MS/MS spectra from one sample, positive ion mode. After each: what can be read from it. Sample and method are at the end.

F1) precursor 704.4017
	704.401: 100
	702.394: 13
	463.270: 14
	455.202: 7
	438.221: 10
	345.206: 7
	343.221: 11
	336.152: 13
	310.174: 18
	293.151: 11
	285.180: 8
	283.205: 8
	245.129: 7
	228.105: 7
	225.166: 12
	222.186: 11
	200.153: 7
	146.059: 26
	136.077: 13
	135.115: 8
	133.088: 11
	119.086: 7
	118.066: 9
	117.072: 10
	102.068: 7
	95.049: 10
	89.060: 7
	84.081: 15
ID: Low-mass fragments fit 89.060 C4H9O2+, 84.081 C5H10N+. Elutes at 3.9 min.

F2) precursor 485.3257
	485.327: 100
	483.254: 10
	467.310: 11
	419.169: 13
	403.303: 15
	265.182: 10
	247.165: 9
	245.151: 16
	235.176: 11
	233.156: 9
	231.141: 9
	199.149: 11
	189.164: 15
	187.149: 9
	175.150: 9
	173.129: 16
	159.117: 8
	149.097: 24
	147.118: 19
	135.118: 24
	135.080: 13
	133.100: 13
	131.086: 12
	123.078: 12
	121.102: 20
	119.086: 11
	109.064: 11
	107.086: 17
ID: C30H45O5+; most likely C30H44O5 as [M+H]+. No structure assigned. Elutes at 3.9 min.
Structure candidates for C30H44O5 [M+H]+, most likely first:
0.08 CC1(C(=O)O)CCC2(C)CCC3(C)C(=CC(=O)C4C5(C)CCC(=O)OC(C)(C)C5CCC43C)C2C1
0.05 CC1(C(=O)O)CCC2(C)CCC3(C)C(=CC(=O)C4C5(C)CCCC(C)(C(=O)O)C5CCC43C)C2C1
0.05 C=C(C)C1CCC2(C)C(C(=O)C=C3C4CC(C)(C(=O)O)CCC4(C)CCC32C)C1(C)CCC(=O)O
0.04 CC1(C(=O)O)CCC2(C)CCC3(C)C(=CC(=O)C4C5(C)C=C(O)C(O)C(C)(C)C5CCC43C)C2C1
0.04 CC1(C(=O)O)CCC2(C)CCC3(C)C(=CC(=O)C4C5(C)C6OC6C(O)C(C)(C)C5CCC43C)C2C1
0.74 none of these
Peaks:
107.086 = C8H11+
109.064 = C7H9O+
119.086 = C9H11+
121.102 = C9H13+
131.086 = C10H11+
133.100 = C10H13+
135.080 = C9H11O+
135.118 = C10H15+
147.118 = C11H15+
149.097 = C10H13O+
159.117 = C12H15+
175.150 = C13H19+
187.149 = C14H19+
189.164 = C14H21+
199.149 = C15H19+
231.141 = C15H19O2+
233.156 = C15H21O2+
245.151 = C16H21O2+
265.182 = C16H25O3+
403.303 = C29H39O+
485.327 = precursor

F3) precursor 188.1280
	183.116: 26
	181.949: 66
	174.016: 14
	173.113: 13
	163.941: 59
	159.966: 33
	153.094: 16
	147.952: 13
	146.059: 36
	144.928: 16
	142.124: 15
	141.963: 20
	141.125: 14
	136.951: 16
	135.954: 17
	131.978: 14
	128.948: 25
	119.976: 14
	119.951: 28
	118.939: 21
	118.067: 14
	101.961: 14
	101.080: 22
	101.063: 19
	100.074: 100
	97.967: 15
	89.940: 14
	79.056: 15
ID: Tentative composition C9H18NO3+. Much of the strong signal is not assigned to this ion. Elutes at 1.0 min.

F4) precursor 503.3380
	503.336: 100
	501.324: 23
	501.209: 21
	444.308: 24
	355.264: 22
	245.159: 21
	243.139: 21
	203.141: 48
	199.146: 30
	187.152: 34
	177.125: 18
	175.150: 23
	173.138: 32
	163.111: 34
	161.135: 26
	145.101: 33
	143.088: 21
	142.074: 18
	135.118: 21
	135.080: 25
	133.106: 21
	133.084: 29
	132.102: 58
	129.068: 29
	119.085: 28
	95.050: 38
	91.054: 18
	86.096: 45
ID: Low-mass fragments fit 135.118 C10H15+, 86.096 C5H12N+. Elutes at 3.3 min.

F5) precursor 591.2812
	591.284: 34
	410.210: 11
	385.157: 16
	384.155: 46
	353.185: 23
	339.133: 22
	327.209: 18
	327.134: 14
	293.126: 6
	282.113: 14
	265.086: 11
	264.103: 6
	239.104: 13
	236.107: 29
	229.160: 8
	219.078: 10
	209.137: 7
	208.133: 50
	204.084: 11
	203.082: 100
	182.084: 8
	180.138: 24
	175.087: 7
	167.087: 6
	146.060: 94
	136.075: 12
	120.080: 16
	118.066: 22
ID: Tentative composition C32H39N4O7+. Elutes at 3.5 min.
Peaks:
118.066 = C8H8N+
120.080 = C8H10N+
136.075 = C8H10NO+
146.060 = C9H8NO+
167.087 = C13H11+
175.087 = C10H11N2O+
180.138 = C11H18NO+
203.082 = C11H11N2O2+
208.133 = C12H18NO2+
229.160 = C16H21O+
236.107 = C16H14NO+
239.104 = C11H15N2O4+
264.103 = C17H14NO2+
265.086 = C17H13O3+
282.113 = C17H16NO3+
384.155 = C20H22N3O5+
591.284 = precursor

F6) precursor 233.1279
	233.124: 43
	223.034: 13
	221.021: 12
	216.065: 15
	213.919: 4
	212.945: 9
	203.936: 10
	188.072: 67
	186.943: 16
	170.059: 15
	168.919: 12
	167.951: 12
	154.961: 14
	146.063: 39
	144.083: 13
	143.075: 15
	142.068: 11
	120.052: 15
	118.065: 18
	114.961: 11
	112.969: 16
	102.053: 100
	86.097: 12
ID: [M+H]+ of C13H16N2O2, probably 2-(dimethylamino)-3-(1H-indol-3-yl)propanoic acid, CN(C)C(Cc1c[nH]c2ccccc12)C(=O)O. A better scan would help confirm this. Elutes at 1.0 min.
Structure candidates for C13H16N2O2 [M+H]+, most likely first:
0.73 2-(dimethylamino)-3-(1H-indol-3-yl)propanoic acid, CN(C)C(Cc1c[nH]c2ccccc12)C(=O)O
0.27 none of these
Peaks:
86.097 = C5H12N+
102.053 = C4H8NO2+ (*C(C(=O)O)N(C)C)
118.065 = C8H8N+ (*c1c[nH]c2ccccc12)
144.083 = C10H10N+
170.059 = C11H8NO+
188.072 = C11H10NO2+

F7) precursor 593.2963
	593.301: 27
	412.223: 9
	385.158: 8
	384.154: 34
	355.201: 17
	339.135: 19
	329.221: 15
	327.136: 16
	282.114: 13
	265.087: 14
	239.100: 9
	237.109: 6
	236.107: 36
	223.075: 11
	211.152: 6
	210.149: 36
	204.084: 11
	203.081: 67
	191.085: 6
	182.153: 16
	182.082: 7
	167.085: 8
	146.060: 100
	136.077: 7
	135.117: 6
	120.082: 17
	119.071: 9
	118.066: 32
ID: Tentative composition C32H41N4O7+. Elutes at 3.7 min.
Peaks:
118.066 = C8H8N+
120.082 = C8H10N+
135.117 = C10H15+
136.077 = C8H10NO+
146.060 = C9H8NO+
167.085 = C13H11+
182.082 = C9H12NO3+
182.153 = C11H20NO+
191.085 = C15H11+
203.081 = C11H11N2O2+
210.149 = C12H20NO2+
223.075 = C15H11O2+
236.107 = C16H14NO+
239.100 = C6H15N4O6+
265.087 = C17H13O3+
282.114 = C17H16NO3+
384.154 = C20H22N3O5+
593.301 = precursor

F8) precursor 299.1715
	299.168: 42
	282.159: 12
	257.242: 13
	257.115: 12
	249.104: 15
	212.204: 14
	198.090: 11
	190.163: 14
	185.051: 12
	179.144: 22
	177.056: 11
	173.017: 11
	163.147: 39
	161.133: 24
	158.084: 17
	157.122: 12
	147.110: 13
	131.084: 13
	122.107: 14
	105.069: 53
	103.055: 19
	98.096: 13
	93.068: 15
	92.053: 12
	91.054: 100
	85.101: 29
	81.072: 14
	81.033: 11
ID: Low-mass fragments fit 98.096 C6H12N+, 85.101 C6H13+, 81.072 C6H9+. Tentative formulas, best first: C13H23N4O4+ (score 0.14, explains 72%). Elutes at 3.5 min.

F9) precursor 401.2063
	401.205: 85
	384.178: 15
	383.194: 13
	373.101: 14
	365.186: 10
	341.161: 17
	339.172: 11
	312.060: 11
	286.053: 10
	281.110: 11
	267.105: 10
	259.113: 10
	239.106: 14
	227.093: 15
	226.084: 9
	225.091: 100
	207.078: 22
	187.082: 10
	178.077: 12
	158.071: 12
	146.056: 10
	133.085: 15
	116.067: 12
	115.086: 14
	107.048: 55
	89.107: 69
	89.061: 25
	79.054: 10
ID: Tentative composition C22H29N2O5+. Elutes at 2.7 min.
Structure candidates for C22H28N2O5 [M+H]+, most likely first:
0.33 CCOc1ccc(CC(C)(C)NCC(O)c2cc(O)cc3c2OCC(=O)N3)cc1
0.67 none of these
Peaks:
79.054 = C6H7+
89.107 = C4H13N2+
107.048 = C7H7O+
115.086 = C5H11N2O+
225.091 = C15H13O2+
239.106 = C16H15O2+
259.113 = C19H15O+
339.172 = C20H23N2O3+
365.186 = C22H25N2O3+
383.194 = C22H27N2O4+
384.178 = C22H26NO5+
401.205 = precursor

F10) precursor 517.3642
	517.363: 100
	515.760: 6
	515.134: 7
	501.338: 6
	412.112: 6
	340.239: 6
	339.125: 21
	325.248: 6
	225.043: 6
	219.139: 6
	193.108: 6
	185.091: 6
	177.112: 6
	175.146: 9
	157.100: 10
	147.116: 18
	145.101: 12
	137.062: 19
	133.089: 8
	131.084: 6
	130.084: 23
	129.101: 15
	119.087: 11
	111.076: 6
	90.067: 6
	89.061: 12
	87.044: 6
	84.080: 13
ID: Low-mass fragments fit 89.061 C4H9O2+, 87.044 C4H7O2+, 84.080 C5H10N+. Elutes at 3.2 min.

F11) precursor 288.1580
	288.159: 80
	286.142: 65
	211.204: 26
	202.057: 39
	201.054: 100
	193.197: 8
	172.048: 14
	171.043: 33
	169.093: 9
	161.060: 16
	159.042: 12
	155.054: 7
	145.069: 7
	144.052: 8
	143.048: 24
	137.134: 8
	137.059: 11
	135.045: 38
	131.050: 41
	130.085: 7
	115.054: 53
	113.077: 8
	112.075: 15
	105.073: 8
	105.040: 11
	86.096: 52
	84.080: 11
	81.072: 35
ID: [M+H]+ of C17H21NO3; probably Piperanine, O=C(C=CCCc1ccc2c(c1)OCO2)N1CCCCC1 or a near isomer. A better scan would help confirm this. Elutes at 3.7 min.
Structure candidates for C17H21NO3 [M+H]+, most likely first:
0.45 Piperanine, O=C(C=CCCc1ccc2c(c1)OCO2)N1CCCCC1
0.55 none of these
Peaks:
81.072 = C6H9+
84.080 = C5H10N+
86.096 = C5H12N+
112.075 = C6H10NO+
115.054 = C9H7+
130.085 = C6H12NO2+
131.050 = C9H7O+
135.045 = C8H7O2+
137.059 = C8H9O2+
137.134 = C10H17+
143.048 = C10H7O+
161.060 = C10H9O2+
171.043 = C11H7O2+
201.054 = C12H9O3+
288.159 = precursor

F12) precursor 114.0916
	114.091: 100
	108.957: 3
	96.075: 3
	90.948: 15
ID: Ion formula C6H12NO+; adduct and structure open. Elutes at 0.6 min.

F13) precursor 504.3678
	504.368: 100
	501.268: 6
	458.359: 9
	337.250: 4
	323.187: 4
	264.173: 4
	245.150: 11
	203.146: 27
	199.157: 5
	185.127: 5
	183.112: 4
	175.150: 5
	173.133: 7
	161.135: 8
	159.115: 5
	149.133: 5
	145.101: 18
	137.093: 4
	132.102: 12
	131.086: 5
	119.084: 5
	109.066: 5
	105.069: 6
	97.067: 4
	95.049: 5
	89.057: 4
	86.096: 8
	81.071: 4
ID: Tentative composition C30H50NO5+. Elutes at 3.3 min.
Peaks:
81.071 = C6H9+
86.096 = C5H12N+
95.049 = C6H7O+
105.069 = C8H9+
109.066 = C7H9O+
119.084 = C9H11+
131.086 = C10H11+
132.102 = C6H14NO2+
145.101 = C11H13+
149.133 = C11H17+
173.133 = C13H17+
175.150 = C13H19+
264.173 = C19H22N+
323.187 = C18H27O5+
458.359 = C29H48NO3+
504.368 = precursor

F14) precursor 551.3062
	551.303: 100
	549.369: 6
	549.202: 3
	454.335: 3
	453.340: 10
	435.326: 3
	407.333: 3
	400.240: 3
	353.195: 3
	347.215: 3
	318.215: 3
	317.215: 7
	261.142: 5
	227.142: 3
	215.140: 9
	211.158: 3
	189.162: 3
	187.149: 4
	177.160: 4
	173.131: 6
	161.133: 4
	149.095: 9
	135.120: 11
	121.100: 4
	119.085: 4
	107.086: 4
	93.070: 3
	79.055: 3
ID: Low-mass fragments fit 79.055 C6H7+. Elutes at 3.4 min.

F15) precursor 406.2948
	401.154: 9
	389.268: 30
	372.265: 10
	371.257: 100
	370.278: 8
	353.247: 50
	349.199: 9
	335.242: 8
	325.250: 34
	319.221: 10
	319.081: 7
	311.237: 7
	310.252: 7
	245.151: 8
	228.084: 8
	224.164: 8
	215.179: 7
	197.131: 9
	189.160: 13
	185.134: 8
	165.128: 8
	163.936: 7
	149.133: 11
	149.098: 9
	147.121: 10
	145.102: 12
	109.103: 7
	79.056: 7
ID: Tentatively 3,12-Diketocholanic acid, CC(CCC(=O)O)C1CCC2C3CCC4CC(=O)CCC4(C)C3CC(=O)C12C (C24H36O4, [M+NH4]+). Class: Steroids and steroid derivatives. Elutes at 3.8 min.
Structure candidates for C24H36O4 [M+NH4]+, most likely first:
0.66 3,12-Diketocholanic acid, CC(CCC(=O)O)C1CCC2C3CCC4CC(=O)CCC4(C)C3CC(=O)C12C
0.07 3,7-Diketocholanic acid, CC(CCC(=O)O)C1CCC2C3C(=O)CC4CC(=O)CCC4(C)C3CCC12C
0.27 none of these
Peaks:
79.056 = C6H7+
109.103 = C8H13+
145.102 = C11H13+
149.098 = C10H13O+
149.133 = C11H17+
165.128 = C11H17O+
185.134 = C14H17+
197.131 = C15H17+
215.179 = C16H23+
224.164 = C13H22NO2+
310.252 = C22H32N+
311.237 = C22H31O+
325.250 = C23H33O+
353.247 = C24H33O2+
370.278 = C24H36NO2+
371.257 = C24H35O3+
389.268 = C24H37O4+

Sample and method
Source: Homo sapiens
Mass spectrometer: maXis
Study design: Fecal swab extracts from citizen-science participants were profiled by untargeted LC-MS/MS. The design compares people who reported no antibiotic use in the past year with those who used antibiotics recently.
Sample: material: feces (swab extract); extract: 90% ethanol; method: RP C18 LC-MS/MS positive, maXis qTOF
Data set: AMG 500 antibiotics 09222016
